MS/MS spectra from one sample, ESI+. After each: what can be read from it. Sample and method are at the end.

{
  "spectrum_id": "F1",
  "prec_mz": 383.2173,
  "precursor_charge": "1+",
  "ms2": [[55.0544, 65, "C4H7+"], [67.0542, 56, "C5H7+"], [69.0699, 38], [70.0287, 42], [81.0697, 106, "C6H9+"], [83.0854, 125, "C6H11+"], [87.0551, 173], [91.0640, 52], [93.0697, 193, "C7H9+"], [95.0490, 48, "C6H7O+"], [95.0854, 157, "C7H11+"], [105.0696, 64, "C8H9+"], [107.0854, 78, "C8H11+"], [109.1011, 45, "C8H13+"], [119.0854, 52, "C9H11+"], [121.0646, 999, "C8H9O+"], [123.0803, 66, "C8H11O+"], [131.0853, 40, "C10H11+"], [133.0607, 325], [133.1010, 39], [135.0801, 83, "C9H11O+"], [177.1269, 40, "C12H17O+"], [205.1587, 46, "C14H21O+"], [215.1425, 233, "C15H19O+"], [233.1532, 482, "C15H21O2+"], [347.1917, 42], [348.1774, 54], [365.2045, 47]]
}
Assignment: Tentative composition C22H32NaO4+. Another ion of the same compound would help confirm this. It comes off at 5.3 min.

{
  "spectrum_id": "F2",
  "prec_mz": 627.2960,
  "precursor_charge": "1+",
  "ms2": [[70.0653, 67, "C4H8N+"], [81.0697, 136, "C6H9+"], [93.0697, 85, "C7H9+"], [95.0855, 91, "C7H11+"], [105.0698, 97, "C8H9+"], [107.0855, 114, "C8H11+"], [119.0856, 69, "C9H11+"], [122.0268, 144, "C3H8NO2S+"], [135.1163, 60, "C10H15+"], [145.1010, 95, "C11H13+"], [147.1167, 75, "C11H15+"], [159.1171, 73, "C12H15+"], [169.1004, 69, "C13H13+"], [180.1015, 198, "C10H14NO2+"], [181.0497, 70, "C9H9O4+"], [185.1322, 86, "C14H17+"], [191.0699, 61, "C11H11O3+"], [199.1480, 84, "C15H19+"], [204.0687, 64, "C8H14NO3S+"], [209.1331, 153, "C16H17+"], [213.1628, 93, "C16H21+"], [227.1434, 106, "C16H19O+"], [319.2420, 125], [337.2514, 251], [355.2604, 113], [458.2710, 999, "C24H42O6S+•"], [476.2825, 482], [494.2923, 185]]
}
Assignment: Tentative composition C27H51N2O10S2+. Another ion of the same compound would help confirm this. It comes off at 5.2 min.

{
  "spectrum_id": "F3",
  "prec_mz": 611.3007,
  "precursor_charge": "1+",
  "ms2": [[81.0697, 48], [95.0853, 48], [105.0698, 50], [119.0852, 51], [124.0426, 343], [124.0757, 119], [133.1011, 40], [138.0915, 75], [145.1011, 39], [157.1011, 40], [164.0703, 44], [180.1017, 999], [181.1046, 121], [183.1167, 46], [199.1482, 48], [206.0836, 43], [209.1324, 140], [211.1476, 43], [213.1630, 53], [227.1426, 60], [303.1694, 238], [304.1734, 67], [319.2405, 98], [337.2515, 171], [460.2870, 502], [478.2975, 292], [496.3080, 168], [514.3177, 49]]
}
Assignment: Fragments with one fitting formula: 138.0915 C8H12NO+, 124.0757 C7H10NO+, 119.0852 C9H11+. It comes off at 5.3 min.

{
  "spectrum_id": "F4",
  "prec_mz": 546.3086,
  "ms2": [[81.0697, 159, "C6H9+"], [91.0540, 127, "C7H7+"], [93.0697, 176, "C7H9+"], [95.0856, 161, "C7H11+"], [105.0698, 196, "C8H9+"], [107.0854, 247, "C8H11+"], [119.0852, 208, "C9H11+"], [122.0268, 999, "C3H8NO2S+"], [143.0853, 214, "C11H11+"], [145.1008, 208, "C11H13+"], [147.1170, 180, "C11H15+"], [157.1010, 180, "C12H13+"], [159.1163, 212, "C12H15+"], [161.1317, 122, "C12H17+"], [171.1164, 122, "C13H15+"], [183.1167, 135, "C14H15+"], [185.1323, 140, "C14H17+"], [197.1319, 122, "C15H17+"], [199.1468, 167], [253.1947, 448, "C19H25+"], [255.2103, 250, "C19H27+"], [311.2372, 165], [335.2376, 161, "C24H31O+"], [353.2474, 441, "C24H33O2+"], [371.2561, 259, "C24H35O3+"], [456.2572, 195], [474.2668, 660, "C27H40NO4S+"], [492.2770, 284, "C27H42NO5S+"]]
}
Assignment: Tentative composition C27H48NO8S+. Another ion of the same compound would help confirm this. It comes off at 5.3 min.

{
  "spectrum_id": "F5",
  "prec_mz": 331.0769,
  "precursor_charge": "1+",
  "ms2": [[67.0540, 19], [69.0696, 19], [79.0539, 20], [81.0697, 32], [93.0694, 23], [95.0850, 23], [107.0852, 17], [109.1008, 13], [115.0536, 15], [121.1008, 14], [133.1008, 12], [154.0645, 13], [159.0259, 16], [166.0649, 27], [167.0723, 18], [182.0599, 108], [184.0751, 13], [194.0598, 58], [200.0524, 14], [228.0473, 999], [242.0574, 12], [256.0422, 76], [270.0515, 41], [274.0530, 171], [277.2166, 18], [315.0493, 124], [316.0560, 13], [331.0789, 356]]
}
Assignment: Tentative formulas, best first: C12H15N2O9+ (62% of fragment height). It comes off at 5.3 min.

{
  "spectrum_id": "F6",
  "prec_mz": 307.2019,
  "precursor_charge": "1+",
  "ms2": [[55.0180, 33], [55.0544, 134, "C4H7+"], [67.0542, 39], [69.0697, 31], [79.0541, 27], [81.0698, 73, "C6H9+"], [83.0853, 156, "C6H11+"], [93.0698, 56, "C7H9+"], [95.0489, 23], [95.0853, 52, "C7H11+"], [105.0697, 49, "C8H9+"], [107.0854, 44, "C8H11+"], [108.0805, 29], [109.0884, 22], [109.1008, 35], [110.0964, 18], [111.0800, 27], [119.0853, 47, "C9H11+"], [121.1012, 30], [122.0963, 762, "C8H12N+"], [123.1167, 20], [126.0911, 91, "C7H12NO+"], [133.1008, 20], [164.1068, 161, "C10H14NO+"], [182.1174, 999, "C10H16NO2+"], [247.1800, 191, "C15H23N2O+"], [289.1864, 34], [307.2007, 215, "precursor"]]
}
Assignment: Tentative composition C17H27N2O3+. It comes off at 5.3 min.

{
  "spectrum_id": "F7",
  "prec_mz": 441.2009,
  "ms2": [[67.0542, 29], [72.0808, 25], [79.0539, 25], [81.0697, 26], [84.0806, 28], [89.0384, 52, "C7H5+"], [89.1071, 24], [93.0697, 28], [95.0853, 32], [105.0696, 35], [107.0853, 36], [117.0333, 197, "C8H5O+"], [119.0857, 26], [145.0282, 578, "C9H5O2+"], [145.1010, 30], [149.0596, 98, "C9H9O2+ (piece *C=Cc1ccc(O)c(OC)c1)"], [159.1167, 31], [177.0544, 999, "C10H9O3+ feruloyl acylium"], [248.1267, 22], [265.1540, 263, "C14H21N2O3+ (piece *NCCCCNC(=O)C=Cc1ccc(O)c(OC)c1)"], [351.2298, 40], [352.2339, 28], [369.2404, 63], [370.2442, 29], [387.2509, 63], [388.2580, 26], [405.2608, 23], [441.1989, 38, "precursor"]]
}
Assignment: [M+H]+ of C24H28N2O6, probably Diferuloyl putrescine, COc1cc(C=CC(=O)NCCCCNC(=O)C=Cc2ccc(O)c(OC)c2)ccc1O. It comes off at 5.3 min.
Possible structures for C24H28N2O6 [M+H]+ (probability): Diferuloyl putrescine, COc1cc(C=CC(=O)NCCCCNC(=O)C=Cc2ccc(O)c(OC)c2)ccc1O 0.84; not listed 0.16

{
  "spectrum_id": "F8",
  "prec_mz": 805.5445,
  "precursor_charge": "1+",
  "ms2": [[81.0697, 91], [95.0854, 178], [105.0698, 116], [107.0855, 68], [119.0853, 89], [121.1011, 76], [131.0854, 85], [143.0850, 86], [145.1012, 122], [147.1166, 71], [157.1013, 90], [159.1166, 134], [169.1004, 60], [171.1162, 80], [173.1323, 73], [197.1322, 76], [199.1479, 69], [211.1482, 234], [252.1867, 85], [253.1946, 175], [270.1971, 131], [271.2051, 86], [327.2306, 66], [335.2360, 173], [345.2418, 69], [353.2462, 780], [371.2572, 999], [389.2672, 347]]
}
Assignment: Fragments with one fitting formula: 173.1323 C13H17+, 171.1162 C13H15+, 169.1004 C13H13+, 159.1166 C12H15+, 157.1013 C12H13+, 147.1166 C11H15+, 145.1012 C11H13+, 143.0850 C11H11+, 131.0854 C10H11+, 119.0853 C9H11+, 107.0855 C8H11+, 105.0698 C8H9+, 95.0854 C7H11+, 81.0697 C6H9+. It comes off at 5.2 min.

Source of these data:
Source: Mus musculus
Instrument: Q Exactive
Study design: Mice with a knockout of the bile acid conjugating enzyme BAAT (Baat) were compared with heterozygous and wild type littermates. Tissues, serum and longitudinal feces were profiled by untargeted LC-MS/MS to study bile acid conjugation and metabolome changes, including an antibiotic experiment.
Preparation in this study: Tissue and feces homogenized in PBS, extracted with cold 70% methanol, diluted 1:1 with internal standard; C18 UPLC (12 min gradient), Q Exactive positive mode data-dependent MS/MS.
Material: feces
Extract: 70% methanol
Genotype: Baat knockout
Data set: BAAT knockout mouse metabolome
Keywords: Mouse, bile acid, BAAT
